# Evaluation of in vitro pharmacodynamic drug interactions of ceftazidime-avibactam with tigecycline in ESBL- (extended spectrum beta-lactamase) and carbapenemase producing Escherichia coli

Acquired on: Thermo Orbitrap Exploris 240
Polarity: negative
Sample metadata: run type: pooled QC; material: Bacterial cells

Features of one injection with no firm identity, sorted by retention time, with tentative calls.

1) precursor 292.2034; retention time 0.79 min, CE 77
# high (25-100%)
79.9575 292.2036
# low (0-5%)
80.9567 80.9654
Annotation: Likely formula C15H32O3S ([M-H]-, ion C15H31O3S-). Class: Organic sulfonic acids and derivatives. The selected precursor is its M+1 isotope peak. Estimated probability 0.91.

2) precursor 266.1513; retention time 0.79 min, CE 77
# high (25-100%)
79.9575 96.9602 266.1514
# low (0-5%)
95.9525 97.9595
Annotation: [M-H]- of C12H26O4S; probably Dodecyl sulfate, CCCCCCCCCCCCOS(=O)(=O)O or a near isomer. Class: Organic sulfuric acids and derivatives. The selected precursor is its M+1 isotope peak. Estimated probability 0.85.

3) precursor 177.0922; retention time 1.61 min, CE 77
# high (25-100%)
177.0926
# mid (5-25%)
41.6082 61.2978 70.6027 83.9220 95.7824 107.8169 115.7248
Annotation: Ion formula C11H13O2-; adduct and structure open. A better scan would help confirm this. Some main peaks are unassigned, so the spectrum may be mixed.

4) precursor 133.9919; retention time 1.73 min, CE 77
# high (25-100%)
79.9575 80.9653 [HO3S- (loss of C3H3N)] 133.9921 [precursor]
# mid (5-25%)
79.9951
Annotation: Likely formula C3H5NO3S ([M-H]-, ion C3H4NO3S-). Estimated probability 0.90.
Ranked candidates for C3H5NO3S [M-H]-: 2-cyanoethanesulfonic acid, N#CCCS(=O)(=O)O: 0.14; 2,3-dihydroazete-4-sulfonic acid, O=S(=O)(O)C1=NCC1: 0.06; cyclopropylidenesulfamic acid, O=S(=O)(O)N=C1CC1: 0.05; other: 0.75

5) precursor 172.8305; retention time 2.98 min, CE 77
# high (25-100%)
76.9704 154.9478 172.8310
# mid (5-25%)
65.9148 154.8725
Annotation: Likely inorganic or metal-containing ion. Estimated probability 0.65. The spectrum may be mixed.

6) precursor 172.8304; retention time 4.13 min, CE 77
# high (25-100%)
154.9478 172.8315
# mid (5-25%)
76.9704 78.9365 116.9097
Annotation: Likely inorganic or metal-containing ion. Estimated probability 0.65. The spectrum may be mixed.

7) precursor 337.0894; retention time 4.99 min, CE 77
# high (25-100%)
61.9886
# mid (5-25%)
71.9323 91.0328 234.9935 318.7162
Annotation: Formula candidates: C11H17N2O10- 0.13.

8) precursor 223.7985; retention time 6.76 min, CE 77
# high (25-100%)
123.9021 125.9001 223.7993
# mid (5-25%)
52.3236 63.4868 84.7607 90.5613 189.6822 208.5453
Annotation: Likely inorganic or metal-containing ion. A better scan would help confirm this. Estimated probability 0.78.

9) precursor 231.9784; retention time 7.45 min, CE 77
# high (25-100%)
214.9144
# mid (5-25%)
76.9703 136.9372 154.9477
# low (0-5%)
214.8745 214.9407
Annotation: Likely inorganic or metal-containing ion. Estimated probability 0.65.

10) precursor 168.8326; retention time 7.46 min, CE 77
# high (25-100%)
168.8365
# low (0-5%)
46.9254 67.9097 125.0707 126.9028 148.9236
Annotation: Likely inorganic or metal-containing ion. Estimated probability 0.65. The spectrum may be mixed.

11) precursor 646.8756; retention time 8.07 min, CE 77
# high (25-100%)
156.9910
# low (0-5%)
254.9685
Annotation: Formula candidates: C21H10BrCl2N2O13- 0.11.

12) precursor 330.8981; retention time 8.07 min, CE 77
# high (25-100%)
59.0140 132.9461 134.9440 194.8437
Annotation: Likely inorganic or metal-containing ion. Estimated probability 0.65.

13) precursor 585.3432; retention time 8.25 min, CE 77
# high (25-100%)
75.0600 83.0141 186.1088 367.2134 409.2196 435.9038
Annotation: Ion formula C34H49O8-; adduct and structure open. A better scan would help confirm this.

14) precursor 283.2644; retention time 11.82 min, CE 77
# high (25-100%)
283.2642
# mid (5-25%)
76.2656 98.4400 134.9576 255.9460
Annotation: Ion formula probably C18H35O2-. A better scan would help confirm this.

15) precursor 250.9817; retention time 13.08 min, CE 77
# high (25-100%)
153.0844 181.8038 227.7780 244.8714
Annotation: Likely inorganic or metal-containing ion. Estimated probability 0.65.

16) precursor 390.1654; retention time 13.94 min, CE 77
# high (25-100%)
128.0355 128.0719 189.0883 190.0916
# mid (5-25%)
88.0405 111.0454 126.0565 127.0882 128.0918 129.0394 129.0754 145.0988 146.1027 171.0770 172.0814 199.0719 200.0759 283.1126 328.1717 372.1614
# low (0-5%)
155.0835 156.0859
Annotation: No confident match or formula.

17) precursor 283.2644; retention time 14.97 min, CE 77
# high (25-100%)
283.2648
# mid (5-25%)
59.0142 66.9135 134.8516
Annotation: Likely formula C18H36O2 ([M-H]-, ion C18H35O2-).

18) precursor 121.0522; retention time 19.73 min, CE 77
# high (25-100%)
121.0515 [precursor]
# mid (5-25%)
48.0262 52.0192 [C3H2N- (loss of C2H3N3)] 78.9670 94.0417 [C4H4N3- (loss of HCN)]
Annotation: Likely formula C5H6N4 ([M-H]-, ion C5H5N4-). Estimated probability 0.79. The spectrum may be mixed.
